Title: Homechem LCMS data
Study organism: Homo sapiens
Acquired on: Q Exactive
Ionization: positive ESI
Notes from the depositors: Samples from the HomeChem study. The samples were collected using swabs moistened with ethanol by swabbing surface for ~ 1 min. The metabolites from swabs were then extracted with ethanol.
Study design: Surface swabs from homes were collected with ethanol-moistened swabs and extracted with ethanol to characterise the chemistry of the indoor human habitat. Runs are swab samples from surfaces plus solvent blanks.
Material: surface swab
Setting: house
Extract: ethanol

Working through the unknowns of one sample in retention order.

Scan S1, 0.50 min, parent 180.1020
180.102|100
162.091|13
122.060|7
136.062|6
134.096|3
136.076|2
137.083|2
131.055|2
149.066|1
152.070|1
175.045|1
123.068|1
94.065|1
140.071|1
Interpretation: C10H14NO2+; most likely C10H13NO2 as [M+H]+. No structure assigned. (p = 0.75).
Candidates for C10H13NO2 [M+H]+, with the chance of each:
Maltoxazine, O=C1CCC2=C1N1CCCC1OC2 0.06
CC(O)=C1CC(=O)C2=C1CCCN2 0.04
not listed 0.90

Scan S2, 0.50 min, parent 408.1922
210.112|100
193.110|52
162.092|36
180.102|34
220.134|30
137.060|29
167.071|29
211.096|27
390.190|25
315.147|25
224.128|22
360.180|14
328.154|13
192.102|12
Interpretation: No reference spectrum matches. Ranked ion formulas (unconfirmed): C23H26N3O4+, score 0.66. The first would be C23H25N3O4 as [M+H]+. Fragments with one fitting formula: 167.071 C9H11O3+.

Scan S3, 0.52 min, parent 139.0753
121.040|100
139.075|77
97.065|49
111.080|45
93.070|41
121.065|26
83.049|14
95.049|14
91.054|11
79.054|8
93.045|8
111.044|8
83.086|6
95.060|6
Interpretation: The ion is C8H11O2+. (p = 1.00)

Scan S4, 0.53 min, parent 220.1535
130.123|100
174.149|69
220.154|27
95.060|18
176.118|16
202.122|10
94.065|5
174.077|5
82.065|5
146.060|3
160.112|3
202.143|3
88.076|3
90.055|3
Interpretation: C10H22NO4+; most likely C10H21NO4 as [M+H]+. No structure assigned. Class: Carboxylic acids and derivatives. (p = 0.82).
Candidates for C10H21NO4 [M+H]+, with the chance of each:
CC(C)CC(C(=O)O)N(CCO)CCO (in silico) 0.13
CCC(C)C(C(=O)O)N(CCO)CCO (in silico) 0.04
not listed 0.83

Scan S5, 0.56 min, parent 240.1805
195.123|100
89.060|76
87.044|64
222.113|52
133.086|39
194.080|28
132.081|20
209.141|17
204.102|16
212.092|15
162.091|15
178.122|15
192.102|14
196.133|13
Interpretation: Tentative composition C10H26NO5+.

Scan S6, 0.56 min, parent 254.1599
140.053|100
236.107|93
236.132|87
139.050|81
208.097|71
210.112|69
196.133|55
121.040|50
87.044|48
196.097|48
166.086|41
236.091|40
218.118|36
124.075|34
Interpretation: Tentative composition C10H24NO6+. This ion alone may not settle the call.

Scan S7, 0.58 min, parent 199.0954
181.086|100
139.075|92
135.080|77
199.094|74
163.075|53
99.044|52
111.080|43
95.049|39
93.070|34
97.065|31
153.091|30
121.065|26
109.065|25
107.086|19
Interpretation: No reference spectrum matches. Formula: undetermined. Precursor loses H2O to 181.086, 2 H2O to 163.075, C2H4O2 to 139.075, CH2O2 + H2O to 135.080. Fragments with one fitting formula: 153.091 C9H13O2+, 135.080 C9H11O+, 121.065 C8H9O+, 111.080 C7H11O+, 99.044 C5H7O2+, 97.065 C6H9O+, 95.049 C6H7O+, 93.070 C7H9+.

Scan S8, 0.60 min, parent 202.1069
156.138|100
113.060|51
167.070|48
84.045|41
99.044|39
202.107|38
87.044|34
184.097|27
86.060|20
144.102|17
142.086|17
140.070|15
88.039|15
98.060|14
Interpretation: Tentative composition C9H16NO4+. (p = 0.56).
Candidates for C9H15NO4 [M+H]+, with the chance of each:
4-(4-oxopentanoylamino)butanoic acid, CC(=O)CCC(=O)NCCCC(=O)O 0.38
not listed 0.62

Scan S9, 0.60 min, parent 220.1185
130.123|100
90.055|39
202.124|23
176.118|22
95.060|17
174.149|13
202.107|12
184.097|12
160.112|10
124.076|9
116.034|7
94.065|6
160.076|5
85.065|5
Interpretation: [M+H]+ of C9H17NO5; probably pantothenic acid, CC(C)(CO)C(O)C(=O)NCCC(=O)O or a near isomer. (p = 0.77).
Candidates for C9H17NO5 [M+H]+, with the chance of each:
pantothenic acid, CC(C)(CO)C(O)C(=O)NCCC(=O)O 0.48
not listed 0.52

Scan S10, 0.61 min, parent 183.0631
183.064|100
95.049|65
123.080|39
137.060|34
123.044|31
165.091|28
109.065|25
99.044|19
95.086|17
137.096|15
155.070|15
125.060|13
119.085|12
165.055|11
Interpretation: C7H12NaO4+; most likely C7H12O4 as [M+Na]+. No structure assigned. This ion alone may not settle the call. (p = 0.77)

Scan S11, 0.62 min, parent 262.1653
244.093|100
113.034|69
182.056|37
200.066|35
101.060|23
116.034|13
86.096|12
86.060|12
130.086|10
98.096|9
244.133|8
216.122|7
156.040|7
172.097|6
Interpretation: Tentative composition C12H24NO5+. A better scan would help confirm this. Much of the strong signal is not assigned to this ion.

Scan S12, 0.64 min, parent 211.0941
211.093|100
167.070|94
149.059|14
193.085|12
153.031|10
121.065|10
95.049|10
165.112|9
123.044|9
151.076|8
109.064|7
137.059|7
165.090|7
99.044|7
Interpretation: The ion is C9H16NaO4+. A better scan would help confirm this.

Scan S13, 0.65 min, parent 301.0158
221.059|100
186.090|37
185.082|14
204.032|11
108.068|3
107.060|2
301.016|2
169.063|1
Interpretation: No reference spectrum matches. Ranked ion formulas (unconfirmed): C10H10ClN4O3S+, score 0.38. Precursor loses SO3 to 221.059.

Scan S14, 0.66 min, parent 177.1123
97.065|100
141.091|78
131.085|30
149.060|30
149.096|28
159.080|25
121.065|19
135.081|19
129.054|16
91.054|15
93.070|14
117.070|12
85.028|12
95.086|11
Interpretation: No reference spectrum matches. Formula: undetermined. Precursor loses 2 H2O to 141.091.

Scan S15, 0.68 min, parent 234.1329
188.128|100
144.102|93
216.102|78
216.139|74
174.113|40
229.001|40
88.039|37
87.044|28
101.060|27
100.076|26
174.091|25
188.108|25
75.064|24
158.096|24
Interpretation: The ion is C10H20NO5+. A better scan would help confirm this. (p = 0.90)

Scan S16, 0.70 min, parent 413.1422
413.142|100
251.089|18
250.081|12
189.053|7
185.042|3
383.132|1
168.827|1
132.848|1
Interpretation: [M+Na]+ of C17H26O10; a weak lead is COc1cc(CC(O)CO)cc(OC)c1OC1OC(CO)C(O)C(O)C1O or something close to it. (p = 0.63).
Candidates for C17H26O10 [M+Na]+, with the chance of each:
COc1cc(CC(O)CO)cc(OC)c1OC1OC(CO)C(O)C(O)C1O 0.63
not listed 0.37

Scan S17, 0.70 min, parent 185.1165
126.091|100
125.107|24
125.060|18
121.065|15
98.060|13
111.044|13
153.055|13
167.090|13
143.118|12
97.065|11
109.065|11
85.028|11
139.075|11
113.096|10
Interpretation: The ion is C10H17O3+. A better scan would help confirm this. Much of the strong signal is not assigned to this ion.

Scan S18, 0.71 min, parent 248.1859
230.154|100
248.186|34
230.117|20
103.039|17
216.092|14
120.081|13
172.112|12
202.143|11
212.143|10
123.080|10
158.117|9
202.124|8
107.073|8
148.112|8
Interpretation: Tentative composition C12H26NO4+. A better scan would help confirm this.

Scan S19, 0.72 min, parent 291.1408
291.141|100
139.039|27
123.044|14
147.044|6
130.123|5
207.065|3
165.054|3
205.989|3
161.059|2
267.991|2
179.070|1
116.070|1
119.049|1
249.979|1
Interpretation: C11H24NaO7+; most likely C11H24O7 as [M+Na]+. No structure assigned. This ion alone may not settle the call. (p = 0.75)

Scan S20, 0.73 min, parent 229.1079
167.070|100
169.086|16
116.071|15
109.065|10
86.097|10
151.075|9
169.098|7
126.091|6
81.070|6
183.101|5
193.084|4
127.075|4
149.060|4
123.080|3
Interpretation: Tentative composition C11H17O5+. A better scan would help confirm this. (p = 0.54).
Candidates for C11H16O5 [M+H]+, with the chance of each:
3-(4-hydroxy-3,5-dimethoxyphenyl)propane-1,2-diol, COc1cc(CC(O)CO)cc(OC)c1O 0.20
not listed 0.80

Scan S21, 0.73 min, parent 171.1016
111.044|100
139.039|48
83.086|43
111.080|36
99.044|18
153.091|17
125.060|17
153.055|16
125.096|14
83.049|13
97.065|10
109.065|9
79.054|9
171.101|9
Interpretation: C9H15O3+; most likely C9H14O3 as [M+H]+. No structure assigned. (p = 0.79)

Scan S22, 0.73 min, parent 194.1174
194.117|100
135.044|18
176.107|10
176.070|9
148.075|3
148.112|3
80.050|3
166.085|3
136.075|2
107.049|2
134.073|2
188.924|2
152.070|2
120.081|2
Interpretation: C11H16NO2+; most likely C11H15NO2 as [M+H]+. No structure assigned. (p = 0.79).
Candidates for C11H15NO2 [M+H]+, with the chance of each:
2-phenyl-2-(propylamino)acetic acid, CCCNC(C(=O)O)c1ccccc1 0.13
2-phenyl-2-(trimethylazaniumyl)acetate, C[N+](C)(C)C(C(=O)[O-])c1ccccc1 0.07
not listed 0.80

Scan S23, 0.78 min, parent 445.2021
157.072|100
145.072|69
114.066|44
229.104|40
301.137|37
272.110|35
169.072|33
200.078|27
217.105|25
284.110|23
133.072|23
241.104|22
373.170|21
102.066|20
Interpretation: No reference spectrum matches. Ranked ion formulas (unconfirmed): C21H29N6O3S+, score 0.24. Fragments with one fitting formula: 169.072 C6H9N4O2+, 114.066 C4H8N3O+, 102.066 C3H8N3O+.

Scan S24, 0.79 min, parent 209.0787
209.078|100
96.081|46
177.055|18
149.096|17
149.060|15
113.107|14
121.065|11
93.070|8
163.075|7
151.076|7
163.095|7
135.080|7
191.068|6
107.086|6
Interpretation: The ion is C9H14NaO4+. This ion alone may not settle the call.

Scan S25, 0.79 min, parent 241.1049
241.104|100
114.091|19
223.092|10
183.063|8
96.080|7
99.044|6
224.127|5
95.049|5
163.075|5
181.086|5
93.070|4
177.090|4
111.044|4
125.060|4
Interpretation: Tentative composition C10H18NaO5+. This ion alone may not settle the call. (p = 0.83)

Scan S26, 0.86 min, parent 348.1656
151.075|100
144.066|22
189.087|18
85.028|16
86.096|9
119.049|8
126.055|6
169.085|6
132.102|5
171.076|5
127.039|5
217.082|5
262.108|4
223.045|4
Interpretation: Tentative composition C15H26NO8+. (p = 0.90)

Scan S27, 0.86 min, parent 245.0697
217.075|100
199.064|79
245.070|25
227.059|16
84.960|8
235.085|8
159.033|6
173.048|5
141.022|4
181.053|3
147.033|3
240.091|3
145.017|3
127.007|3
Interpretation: Reads as metal adduct ion. (p = 0.85)

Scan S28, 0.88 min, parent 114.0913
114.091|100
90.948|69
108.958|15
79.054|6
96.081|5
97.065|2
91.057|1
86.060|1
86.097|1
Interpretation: The ion is C6H12NO+.

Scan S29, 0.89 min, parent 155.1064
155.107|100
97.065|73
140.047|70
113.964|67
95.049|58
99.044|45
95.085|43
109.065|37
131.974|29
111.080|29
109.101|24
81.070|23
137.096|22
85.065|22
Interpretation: C9H15O2+; most likely C9H14O2 as [M+H]+. No structure assigned. (p = 0.85)
